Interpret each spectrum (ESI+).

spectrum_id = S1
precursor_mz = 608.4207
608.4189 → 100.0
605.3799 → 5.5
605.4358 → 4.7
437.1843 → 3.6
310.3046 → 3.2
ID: Ion formula probably C31H64NO6P2+. A better scan would help confirm this. RT 475 s.

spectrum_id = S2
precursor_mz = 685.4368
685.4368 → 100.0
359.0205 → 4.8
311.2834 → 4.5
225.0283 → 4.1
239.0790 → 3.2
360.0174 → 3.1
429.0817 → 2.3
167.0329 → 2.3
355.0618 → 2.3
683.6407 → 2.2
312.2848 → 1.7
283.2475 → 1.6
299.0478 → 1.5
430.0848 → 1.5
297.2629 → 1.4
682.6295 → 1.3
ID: Ion formula probably C42H63NaO4P+. This ion alone may not settle the call. RT 530 s.

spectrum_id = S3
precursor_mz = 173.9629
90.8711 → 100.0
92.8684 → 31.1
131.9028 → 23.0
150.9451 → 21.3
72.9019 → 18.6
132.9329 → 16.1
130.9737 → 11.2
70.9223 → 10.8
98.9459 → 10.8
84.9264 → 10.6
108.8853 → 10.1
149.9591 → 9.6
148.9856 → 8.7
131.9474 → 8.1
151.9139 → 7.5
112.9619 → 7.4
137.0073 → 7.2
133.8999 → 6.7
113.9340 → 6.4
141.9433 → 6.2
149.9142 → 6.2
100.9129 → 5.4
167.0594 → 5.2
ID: Reads as inorganic or metal-containing ion. Estimated probability 0.80. RT 568 s.

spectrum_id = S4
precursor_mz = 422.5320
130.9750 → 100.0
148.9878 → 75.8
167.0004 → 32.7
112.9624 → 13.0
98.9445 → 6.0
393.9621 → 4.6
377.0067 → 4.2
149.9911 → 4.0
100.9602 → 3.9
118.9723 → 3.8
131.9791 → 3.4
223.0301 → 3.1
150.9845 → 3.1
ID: Reads as inorganic or metal-containing ion. Estimated probability 0.80. RT 578 s.

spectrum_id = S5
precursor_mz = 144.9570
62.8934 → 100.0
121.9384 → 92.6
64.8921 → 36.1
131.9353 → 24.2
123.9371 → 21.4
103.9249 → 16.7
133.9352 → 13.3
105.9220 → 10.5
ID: Reads as inorganic or metal-containing ion. Estimated probability 0.80. RT 555 s.

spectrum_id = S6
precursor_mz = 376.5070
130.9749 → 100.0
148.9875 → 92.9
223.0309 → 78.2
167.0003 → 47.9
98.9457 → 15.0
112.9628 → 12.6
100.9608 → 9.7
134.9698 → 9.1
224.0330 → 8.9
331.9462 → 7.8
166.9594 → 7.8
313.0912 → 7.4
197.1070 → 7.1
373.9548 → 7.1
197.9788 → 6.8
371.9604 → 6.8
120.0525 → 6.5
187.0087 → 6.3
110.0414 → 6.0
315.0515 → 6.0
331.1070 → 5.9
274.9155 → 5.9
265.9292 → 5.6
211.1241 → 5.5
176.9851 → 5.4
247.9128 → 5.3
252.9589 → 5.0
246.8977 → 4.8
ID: Reads as inorganic or metal-containing ion. A better scan would help confirm this. Estimated probability 0.78. RT 577 s.

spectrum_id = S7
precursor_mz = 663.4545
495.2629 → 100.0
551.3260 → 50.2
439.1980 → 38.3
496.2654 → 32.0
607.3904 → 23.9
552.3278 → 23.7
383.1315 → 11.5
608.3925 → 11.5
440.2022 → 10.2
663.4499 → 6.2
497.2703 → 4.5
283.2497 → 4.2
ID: The ion is C42H64O4P+. A better scan would help confirm this. RT 437 s.

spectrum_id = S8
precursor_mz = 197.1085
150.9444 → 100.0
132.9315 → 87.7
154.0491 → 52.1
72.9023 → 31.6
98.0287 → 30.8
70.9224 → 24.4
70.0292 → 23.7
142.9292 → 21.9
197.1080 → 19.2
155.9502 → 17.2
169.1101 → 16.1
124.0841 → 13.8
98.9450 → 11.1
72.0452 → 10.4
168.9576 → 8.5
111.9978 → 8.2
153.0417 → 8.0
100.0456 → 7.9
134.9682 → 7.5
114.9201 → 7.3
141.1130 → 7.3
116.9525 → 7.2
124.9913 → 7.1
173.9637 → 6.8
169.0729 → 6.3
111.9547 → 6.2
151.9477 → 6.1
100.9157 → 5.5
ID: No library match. No confident formula. RT 582 s.

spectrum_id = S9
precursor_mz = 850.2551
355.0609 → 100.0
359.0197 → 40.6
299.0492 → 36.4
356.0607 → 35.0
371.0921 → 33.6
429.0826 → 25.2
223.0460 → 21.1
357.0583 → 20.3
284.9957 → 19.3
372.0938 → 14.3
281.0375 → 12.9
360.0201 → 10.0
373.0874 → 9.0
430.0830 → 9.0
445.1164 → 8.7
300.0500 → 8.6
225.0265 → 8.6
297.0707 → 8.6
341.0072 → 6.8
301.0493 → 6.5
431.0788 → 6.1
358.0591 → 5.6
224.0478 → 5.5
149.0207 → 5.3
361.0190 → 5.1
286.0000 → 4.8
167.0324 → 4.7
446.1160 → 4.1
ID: Ion formula probably C42H44NO18+. This ion alone may not settle the call. Estimated probability 0.74. RT 455 s.
Fragment ions: 429.0826 = C21H17O10+; 371.0921 = C23H15O5+; 361.0190 = C16H9O10+; 356.0607 = C14H14NO10+; 284.9957 = C6H7NO12+•; 281.0375 = C8H11NO10+•

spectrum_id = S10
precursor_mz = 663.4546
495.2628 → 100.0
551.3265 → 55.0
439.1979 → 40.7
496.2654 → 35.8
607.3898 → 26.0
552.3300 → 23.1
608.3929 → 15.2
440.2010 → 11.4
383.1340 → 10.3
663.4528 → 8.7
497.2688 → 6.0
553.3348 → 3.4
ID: The ion is C42H64O4P+. A better scan would help confirm this. RT 502 s.

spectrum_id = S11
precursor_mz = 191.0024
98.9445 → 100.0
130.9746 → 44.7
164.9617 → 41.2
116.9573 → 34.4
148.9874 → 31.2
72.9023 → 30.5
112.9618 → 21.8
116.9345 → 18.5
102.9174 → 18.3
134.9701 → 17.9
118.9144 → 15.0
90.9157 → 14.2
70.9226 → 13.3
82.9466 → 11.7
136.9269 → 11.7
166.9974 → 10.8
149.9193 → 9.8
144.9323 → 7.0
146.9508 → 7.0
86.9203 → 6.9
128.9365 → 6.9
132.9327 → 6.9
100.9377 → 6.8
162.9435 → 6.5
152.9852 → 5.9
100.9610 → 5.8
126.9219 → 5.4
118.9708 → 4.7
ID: Reads as inorganic or metal-containing ion. Estimated probability 0.80. RT 571 s.

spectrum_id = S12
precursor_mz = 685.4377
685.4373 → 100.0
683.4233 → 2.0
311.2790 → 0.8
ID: The ion is C42H63NaO4P+. This ion alone may not settle the call. RT 494 s.

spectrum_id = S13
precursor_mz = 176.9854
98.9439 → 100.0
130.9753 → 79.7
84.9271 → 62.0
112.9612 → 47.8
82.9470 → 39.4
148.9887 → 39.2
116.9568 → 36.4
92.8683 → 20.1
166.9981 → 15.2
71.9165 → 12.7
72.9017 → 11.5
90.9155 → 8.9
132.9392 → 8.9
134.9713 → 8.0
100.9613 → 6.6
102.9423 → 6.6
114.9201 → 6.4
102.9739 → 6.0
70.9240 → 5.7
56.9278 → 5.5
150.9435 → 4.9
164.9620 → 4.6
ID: Reads as inorganic or metal-containing ion. Estimated probability 0.80. RT 570 s.

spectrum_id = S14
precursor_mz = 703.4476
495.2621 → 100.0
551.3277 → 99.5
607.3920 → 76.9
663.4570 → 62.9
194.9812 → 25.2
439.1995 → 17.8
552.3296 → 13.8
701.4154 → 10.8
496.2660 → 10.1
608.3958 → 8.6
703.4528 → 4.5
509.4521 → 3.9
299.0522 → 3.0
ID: Ion formula probably C42H65NaO5P+. Estimated probability 0.87. RT 510 s.
Fragment ions: 703.4528 = C42H65NaO5P+ precursor; 607.3920 = C38H56O4P+ (C4H9NaO lost); 495.2621 = C28H41NaO4P+; 439.1995 = C24H33NaO4P+; 194.9812 = C6H5NaO4P+

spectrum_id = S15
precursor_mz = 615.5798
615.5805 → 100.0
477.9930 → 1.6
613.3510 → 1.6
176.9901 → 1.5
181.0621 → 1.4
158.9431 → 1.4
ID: Ion formula probably C38H76N2NaO2+. A better scan would help confirm this. RT 534 s.

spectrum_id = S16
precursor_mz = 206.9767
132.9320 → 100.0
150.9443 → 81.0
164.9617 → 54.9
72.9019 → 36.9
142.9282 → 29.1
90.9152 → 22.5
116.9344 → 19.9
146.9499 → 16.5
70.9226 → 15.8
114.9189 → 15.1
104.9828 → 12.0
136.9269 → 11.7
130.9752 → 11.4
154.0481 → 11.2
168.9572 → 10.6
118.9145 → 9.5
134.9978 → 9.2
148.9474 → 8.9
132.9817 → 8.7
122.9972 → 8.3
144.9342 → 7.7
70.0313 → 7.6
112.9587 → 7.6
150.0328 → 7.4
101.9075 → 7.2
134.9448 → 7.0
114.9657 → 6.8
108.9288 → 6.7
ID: Reads as inorganic or metal-containing ion. Estimated probability 0.80. RT 584 s.

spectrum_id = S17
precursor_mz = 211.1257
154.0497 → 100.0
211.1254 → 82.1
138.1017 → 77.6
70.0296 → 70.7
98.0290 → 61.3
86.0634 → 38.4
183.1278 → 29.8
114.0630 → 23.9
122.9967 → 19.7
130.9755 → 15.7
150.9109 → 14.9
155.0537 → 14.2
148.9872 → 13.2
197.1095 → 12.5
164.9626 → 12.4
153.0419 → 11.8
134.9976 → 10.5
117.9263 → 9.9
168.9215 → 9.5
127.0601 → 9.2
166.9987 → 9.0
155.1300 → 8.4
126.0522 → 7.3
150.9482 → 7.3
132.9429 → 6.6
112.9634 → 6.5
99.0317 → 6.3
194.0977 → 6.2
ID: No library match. No confident formula. RT 585 s.

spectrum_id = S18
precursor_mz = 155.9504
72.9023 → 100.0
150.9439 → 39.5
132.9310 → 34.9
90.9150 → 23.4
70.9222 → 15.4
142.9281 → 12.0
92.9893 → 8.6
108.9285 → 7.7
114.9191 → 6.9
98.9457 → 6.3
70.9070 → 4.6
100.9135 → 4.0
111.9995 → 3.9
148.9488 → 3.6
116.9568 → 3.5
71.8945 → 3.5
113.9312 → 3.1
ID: Reads as inorganic or metal-containing ion. Estimated probability 0.80. RT 571 s.

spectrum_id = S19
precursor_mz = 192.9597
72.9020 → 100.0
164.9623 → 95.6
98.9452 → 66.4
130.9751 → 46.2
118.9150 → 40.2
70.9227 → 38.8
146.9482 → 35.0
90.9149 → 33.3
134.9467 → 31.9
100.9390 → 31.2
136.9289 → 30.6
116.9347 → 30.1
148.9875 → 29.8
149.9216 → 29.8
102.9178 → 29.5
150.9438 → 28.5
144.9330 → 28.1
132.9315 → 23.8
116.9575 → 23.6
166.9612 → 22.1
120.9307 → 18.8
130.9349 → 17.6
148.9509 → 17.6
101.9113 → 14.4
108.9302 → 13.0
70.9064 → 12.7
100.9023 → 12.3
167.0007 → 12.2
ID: Reads as inorganic or metal-containing ion. Estimated probability 0.80. RT 569 s.

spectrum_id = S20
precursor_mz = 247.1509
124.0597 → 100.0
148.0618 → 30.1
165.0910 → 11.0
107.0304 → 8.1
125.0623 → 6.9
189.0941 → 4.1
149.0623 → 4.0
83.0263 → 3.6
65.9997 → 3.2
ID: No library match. No confident formula. RT 498 s.

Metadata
Species named by the depositors: Skin microbe isolates
Acquired on: impact HD
Sample metadata: extract: SPE HLB, 100% MeOH elution; setting: human skin isolate; material: culture extract of skin isolate; medium: TSB
Data set: Human Skin Microbiome Isolates
